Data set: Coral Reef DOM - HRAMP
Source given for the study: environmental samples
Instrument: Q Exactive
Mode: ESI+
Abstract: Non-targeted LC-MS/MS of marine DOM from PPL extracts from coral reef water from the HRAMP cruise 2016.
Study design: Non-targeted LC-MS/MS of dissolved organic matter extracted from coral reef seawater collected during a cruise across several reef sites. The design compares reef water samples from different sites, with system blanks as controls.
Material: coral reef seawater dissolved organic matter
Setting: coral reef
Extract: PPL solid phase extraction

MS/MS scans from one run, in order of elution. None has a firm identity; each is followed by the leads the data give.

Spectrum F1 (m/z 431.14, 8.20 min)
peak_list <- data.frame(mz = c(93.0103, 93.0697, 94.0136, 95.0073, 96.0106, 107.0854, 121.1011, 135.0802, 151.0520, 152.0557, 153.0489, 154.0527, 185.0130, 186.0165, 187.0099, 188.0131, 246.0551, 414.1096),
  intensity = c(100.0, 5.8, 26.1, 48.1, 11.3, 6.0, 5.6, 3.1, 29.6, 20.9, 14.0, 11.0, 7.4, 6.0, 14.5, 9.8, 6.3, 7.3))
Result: Fragments with one fitting formula: 121.1011 C9H13+, 107.0854 C8H11+, 93.0697 C7H9+.

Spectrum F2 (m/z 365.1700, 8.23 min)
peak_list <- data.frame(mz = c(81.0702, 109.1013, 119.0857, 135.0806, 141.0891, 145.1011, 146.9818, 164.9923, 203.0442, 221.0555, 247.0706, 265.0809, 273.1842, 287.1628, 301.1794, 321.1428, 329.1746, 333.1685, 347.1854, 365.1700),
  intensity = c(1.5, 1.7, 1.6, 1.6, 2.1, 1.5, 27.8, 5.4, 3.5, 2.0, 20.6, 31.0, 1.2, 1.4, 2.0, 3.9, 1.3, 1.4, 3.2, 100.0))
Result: Fragments with one fitting formula: 135.0806 C9H11O+, 119.0857 C9H11+, 109.1013 C8H13+.

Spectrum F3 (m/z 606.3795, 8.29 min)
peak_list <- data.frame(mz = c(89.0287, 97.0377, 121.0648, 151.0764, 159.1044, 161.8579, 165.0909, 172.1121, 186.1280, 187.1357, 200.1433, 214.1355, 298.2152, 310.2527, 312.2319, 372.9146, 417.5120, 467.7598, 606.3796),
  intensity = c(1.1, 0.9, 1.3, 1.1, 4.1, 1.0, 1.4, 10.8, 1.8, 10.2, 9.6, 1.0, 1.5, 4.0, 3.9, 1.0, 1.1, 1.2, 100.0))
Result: Fragments with one fitting formula: 172.1121 C12H14N+, 121.0648 C8H9O+.

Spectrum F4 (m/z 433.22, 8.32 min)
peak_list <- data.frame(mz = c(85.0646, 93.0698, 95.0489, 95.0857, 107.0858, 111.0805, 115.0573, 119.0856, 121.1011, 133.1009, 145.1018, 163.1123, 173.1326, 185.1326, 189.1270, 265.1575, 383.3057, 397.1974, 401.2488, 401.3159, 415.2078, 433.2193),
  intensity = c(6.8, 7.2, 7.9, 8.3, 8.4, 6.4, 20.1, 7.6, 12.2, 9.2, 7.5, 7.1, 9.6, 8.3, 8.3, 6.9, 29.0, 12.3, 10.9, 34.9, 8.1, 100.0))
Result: Fragments with one fitting formula: 173.1326 C13H17+, 145.1018 C11H13+, 133.1009 C10H13+, 121.1011 C9H13+, 119.0856 C9H11+, 107.0858 C8H11+, 95.0857 C7H11+, 95.0489 C6H7O+.

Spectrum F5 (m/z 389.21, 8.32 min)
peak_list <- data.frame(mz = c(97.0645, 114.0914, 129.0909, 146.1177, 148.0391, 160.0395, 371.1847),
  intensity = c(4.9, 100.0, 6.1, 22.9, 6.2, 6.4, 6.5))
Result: Fragments with one fitting formula: 146.1177 C7H16NO2+, 129.0909 C7H13O2+, 114.0914 C6H12NO+.

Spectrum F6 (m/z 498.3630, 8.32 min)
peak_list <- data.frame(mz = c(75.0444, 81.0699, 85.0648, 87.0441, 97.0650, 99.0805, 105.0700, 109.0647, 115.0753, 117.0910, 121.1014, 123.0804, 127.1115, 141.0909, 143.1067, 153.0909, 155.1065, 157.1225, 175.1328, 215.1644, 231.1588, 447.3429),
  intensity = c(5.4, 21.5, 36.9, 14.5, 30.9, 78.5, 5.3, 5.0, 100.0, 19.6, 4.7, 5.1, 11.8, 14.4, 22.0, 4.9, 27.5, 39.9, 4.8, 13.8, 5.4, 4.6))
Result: Fragments with one fitting formula: 157.1225 C9H17O2+, 155.1065 C9H15O2+, 143.1067 C8H15O2+, 115.0753 C6H11O2+, 99.0805 C6H11O+, 97.0650 C6H9O+, 85.0648 C5H9O+, 81.0699 C6H9+.

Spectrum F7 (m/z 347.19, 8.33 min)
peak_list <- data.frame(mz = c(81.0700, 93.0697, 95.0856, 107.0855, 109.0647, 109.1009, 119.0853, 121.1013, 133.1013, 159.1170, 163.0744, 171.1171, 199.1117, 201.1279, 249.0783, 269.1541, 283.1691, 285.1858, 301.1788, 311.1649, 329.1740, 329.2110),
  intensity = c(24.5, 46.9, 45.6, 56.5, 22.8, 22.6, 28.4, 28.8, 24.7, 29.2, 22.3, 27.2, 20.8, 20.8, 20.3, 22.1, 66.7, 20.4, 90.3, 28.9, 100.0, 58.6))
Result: Fragments with one fitting formula: 171.1171 C13H15+, 159.1170 C12H15+, 133.1013 C10H13+, 121.1013 C9H13+, 119.0853 C9H11+, 107.0855 C8H11+, 95.0856 C7H11+, 93.0697 C7H9+.

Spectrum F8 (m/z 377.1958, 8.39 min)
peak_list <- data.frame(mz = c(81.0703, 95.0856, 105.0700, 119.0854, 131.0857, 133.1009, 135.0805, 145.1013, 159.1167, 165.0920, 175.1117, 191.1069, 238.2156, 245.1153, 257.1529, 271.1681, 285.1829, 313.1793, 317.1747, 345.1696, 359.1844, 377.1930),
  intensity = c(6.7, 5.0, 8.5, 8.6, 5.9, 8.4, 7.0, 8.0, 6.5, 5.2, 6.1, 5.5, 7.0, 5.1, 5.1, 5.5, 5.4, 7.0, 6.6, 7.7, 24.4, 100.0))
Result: Fragments with one fitting formula: 159.1167 C12H15+, 145.1013 C11H13+, 135.0805 C9H11O+, 133.1009 C10H13+, 131.0857 C10H11+, 119.0854 C9H11+, 105.0700 C8H9+, 81.0703 C6H9+.

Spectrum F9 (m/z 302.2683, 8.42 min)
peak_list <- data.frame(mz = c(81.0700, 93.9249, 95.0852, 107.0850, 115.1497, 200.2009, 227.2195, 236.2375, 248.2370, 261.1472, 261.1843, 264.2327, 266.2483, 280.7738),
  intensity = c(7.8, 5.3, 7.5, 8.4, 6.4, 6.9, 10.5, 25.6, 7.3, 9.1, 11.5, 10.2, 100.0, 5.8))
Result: Fragments with one fitting formula: 95.0852 C7H11+, 81.0700 C6H9+.

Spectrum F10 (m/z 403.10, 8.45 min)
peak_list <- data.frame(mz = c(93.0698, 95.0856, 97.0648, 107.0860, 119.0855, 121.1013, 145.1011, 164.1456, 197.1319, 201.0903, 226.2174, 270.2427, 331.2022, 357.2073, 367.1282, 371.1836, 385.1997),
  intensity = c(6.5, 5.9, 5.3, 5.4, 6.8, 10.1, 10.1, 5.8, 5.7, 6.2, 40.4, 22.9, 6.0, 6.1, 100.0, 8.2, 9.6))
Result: Fragments with one fitting formula: 145.1011 C11H13+, 121.1013 C9H13+, 119.0855 C9H11+, 107.0860 C8H11+, 97.0648 C6H9O+, 95.0856 C7H11+, 93.0698 C7H9+.

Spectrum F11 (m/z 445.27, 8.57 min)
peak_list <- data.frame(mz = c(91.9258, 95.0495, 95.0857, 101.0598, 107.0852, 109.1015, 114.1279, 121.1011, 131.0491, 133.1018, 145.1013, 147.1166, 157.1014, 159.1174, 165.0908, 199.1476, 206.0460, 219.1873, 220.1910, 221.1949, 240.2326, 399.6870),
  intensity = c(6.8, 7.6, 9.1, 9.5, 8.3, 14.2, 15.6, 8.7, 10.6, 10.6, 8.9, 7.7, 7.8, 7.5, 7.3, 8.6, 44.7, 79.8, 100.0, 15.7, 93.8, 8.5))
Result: Fragments with one fitting formula: 145.1013 C11H13+, 133.1018 C10H13+, 121.1011 C9H13+, 114.1279 C7H16N+, 109.1015 C8H13+, 107.0852 C8H11+, 101.0598 C5H9O2+, 95.0857 C7H11+.

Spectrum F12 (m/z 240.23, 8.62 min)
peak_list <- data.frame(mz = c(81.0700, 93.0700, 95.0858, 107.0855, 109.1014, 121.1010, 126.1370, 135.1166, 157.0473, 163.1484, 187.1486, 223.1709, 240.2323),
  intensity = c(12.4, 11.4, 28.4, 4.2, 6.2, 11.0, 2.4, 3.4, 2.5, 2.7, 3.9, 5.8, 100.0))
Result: No annotation.

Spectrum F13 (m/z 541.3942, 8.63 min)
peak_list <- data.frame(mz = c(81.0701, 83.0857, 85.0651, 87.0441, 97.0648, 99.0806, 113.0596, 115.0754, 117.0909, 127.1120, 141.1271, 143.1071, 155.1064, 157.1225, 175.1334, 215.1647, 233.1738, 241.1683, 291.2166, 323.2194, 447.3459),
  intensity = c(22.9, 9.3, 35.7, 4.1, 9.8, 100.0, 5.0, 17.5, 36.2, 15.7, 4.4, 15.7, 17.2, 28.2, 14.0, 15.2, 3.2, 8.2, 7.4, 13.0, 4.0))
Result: Fragments with one fitting formula: 157.1225 C9H17O2+, 155.1064 C9H15O2+, 143.1071 C8H15O2+, 117.0909 C6H13O2+, 115.0754 C6H11O2+, 99.0806 C6H11O+, 85.0651 C5H9O+, 81.0701 C6H9+.

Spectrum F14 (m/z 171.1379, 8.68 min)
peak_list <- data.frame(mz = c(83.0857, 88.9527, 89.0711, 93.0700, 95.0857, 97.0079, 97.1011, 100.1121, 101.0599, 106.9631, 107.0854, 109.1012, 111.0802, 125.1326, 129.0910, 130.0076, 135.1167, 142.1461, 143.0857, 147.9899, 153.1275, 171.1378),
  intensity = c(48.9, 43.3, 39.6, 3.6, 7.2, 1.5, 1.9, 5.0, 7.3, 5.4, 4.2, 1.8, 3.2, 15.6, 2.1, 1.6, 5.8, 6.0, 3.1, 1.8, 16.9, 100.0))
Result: Fragments with one fitting formula: 153.1275 C10H17O+, 125.1326 C9H17+, 111.0802 C7H11O+, 101.0599 C5H9O2+, 100.1121 C6H14N+, 95.0857 C7H11+, 83.0857 C6H11+.

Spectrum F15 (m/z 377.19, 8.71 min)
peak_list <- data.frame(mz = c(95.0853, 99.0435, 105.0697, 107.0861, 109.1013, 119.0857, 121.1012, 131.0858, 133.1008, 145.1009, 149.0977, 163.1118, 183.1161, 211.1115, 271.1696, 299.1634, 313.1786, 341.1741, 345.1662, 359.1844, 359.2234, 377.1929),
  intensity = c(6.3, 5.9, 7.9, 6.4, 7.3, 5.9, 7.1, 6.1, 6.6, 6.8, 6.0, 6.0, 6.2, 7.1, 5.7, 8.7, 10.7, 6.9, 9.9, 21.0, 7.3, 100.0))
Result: Fragments with one fitting formula: 145.1009 C11H13+, 133.1008 C10H13+, 131.0858 C10H11+, 121.1012 C9H13+, 109.1013 C8H13+, 107.0861 C8H11+, 105.0697 C8H9+, 95.0853 C7H11+.

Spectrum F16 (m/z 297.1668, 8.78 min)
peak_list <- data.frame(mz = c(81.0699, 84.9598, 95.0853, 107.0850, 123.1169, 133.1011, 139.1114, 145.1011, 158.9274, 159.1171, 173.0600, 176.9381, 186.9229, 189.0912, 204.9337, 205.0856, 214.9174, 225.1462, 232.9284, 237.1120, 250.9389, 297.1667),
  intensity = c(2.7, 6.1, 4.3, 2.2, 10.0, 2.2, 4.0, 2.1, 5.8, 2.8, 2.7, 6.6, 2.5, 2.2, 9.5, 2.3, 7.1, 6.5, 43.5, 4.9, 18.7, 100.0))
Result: Likely inorganic or metal-containing ion.

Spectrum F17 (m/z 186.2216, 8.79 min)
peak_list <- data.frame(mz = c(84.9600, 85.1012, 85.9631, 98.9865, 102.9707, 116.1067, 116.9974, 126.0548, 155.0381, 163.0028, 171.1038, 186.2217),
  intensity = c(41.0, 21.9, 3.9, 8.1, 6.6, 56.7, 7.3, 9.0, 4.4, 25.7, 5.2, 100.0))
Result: Fragments with one fitting formula: 85.1012 C6H13+.

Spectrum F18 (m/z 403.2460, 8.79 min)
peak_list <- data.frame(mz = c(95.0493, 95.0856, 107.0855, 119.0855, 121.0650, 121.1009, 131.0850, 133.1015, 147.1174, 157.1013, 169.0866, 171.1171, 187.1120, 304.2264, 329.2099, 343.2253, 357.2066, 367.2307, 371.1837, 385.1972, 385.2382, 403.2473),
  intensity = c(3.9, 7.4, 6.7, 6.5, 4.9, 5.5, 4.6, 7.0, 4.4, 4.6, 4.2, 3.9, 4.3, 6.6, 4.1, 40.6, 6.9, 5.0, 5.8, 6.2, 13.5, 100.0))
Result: Fragments with one fitting formula: 157.1013 C12H13+, 133.1015 C10H13+, 131.0850 C10H11+, 121.1009 C9H13+, 121.0650 C8H9O+, 119.0855 C9H11+, 107.0855 C8H11+, 95.0856 C7H11+.

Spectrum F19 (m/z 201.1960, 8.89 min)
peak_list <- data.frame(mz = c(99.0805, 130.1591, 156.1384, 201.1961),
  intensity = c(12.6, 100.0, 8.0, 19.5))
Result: Fragments with one fitting formula: 156.1384 C9H18NO+, 130.1591 C8H20N+, 99.0805 C6H11O+.

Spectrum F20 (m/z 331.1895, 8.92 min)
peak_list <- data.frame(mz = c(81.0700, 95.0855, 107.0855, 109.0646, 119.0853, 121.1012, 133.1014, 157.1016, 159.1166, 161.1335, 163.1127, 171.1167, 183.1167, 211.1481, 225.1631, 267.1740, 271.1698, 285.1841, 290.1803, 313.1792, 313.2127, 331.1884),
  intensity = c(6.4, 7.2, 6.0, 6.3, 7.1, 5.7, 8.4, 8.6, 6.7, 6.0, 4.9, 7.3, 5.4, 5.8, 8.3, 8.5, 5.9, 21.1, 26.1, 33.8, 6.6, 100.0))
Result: Fragments with one fitting formula: 171.1167 C13H15+, 159.1166 C12H15+, 157.1016 C12H13+, 133.1014 C10H13+, 119.0853 C9H11+, 109.0646 C7H9O+, 95.0855 C7H11+, 81.0700 C6H9+.

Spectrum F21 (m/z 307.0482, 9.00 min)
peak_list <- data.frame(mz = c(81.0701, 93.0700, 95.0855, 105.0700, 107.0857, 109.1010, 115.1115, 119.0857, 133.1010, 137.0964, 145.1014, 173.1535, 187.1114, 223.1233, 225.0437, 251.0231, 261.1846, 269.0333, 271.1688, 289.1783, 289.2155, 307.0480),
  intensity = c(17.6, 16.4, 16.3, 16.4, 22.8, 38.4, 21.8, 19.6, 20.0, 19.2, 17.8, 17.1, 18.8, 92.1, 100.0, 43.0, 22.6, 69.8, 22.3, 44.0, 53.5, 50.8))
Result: Fragments with one fitting formula: 137.0964 C9H13O+, 119.0857 C9H11+, 109.1010 C8H13+, 107.0857 C8H11+, 105.0700 C8H9+, 95.0855 C7H11+, 93.0700 C7H9+, 81.0701 C6H9+.

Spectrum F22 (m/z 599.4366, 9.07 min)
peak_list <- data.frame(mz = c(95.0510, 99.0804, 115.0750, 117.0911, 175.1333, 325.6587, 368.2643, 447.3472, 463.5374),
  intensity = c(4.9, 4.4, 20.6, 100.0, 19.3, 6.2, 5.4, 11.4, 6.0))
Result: Fragments with one fitting formula: 117.0911 C6H13O2+, 115.0750 C6H11O2+.
